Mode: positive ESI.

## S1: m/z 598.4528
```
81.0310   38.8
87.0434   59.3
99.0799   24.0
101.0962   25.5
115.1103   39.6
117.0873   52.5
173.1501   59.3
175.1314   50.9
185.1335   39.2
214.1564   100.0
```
Ion formula probably C30H64NO10+. A better scan would help confirm this. It comes off at 525 s.

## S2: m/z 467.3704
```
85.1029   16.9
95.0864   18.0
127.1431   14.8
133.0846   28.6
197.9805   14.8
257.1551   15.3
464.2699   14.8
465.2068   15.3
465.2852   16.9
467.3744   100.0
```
Ion formula probably C26H52NaO5+. Another ion of the same compound would help confirm this. It comes off at 525 s.

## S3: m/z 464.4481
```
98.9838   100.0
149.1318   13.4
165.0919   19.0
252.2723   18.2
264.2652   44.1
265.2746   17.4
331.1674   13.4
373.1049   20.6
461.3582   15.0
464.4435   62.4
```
Ion formula probably C30H58NO2+. A better scan would help confirm this. Much of the strong signal is not assigned to this ion. It comes off at 528 s.

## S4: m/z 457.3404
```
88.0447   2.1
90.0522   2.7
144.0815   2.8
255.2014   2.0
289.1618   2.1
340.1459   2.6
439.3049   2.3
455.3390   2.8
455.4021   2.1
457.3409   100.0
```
Ion formula probably C24H51NaO4P+. A better scan would help confirm this. It comes off at 528 s.

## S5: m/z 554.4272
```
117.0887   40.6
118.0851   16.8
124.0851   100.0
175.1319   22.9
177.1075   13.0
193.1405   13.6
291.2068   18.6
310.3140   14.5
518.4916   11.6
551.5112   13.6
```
By mass alone: 118.0851 C5H12NO2+. It comes off at 530 s.

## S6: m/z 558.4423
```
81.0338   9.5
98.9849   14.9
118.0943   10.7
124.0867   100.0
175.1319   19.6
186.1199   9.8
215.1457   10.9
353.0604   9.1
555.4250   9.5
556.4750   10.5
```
By mass alone: 81.0338 C5H5O+. It comes off at 534 s.

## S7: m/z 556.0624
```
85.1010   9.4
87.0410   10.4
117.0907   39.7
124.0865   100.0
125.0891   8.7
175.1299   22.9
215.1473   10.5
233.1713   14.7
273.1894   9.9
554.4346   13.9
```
By mass alone: 85.1010 C6H13+. It comes off at 535 s.

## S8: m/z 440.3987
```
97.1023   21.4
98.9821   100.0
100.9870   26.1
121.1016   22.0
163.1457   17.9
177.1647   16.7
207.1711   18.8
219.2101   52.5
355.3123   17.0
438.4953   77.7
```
By mass alone: 121.1016 C9H13+. It comes off at 535 s.

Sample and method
Species: Homo sapiens
MS platform: maXis impact HD
Sample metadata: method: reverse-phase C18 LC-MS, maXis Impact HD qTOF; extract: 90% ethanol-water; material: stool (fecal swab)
Study: American Gut Phase 1 - Metabolomics
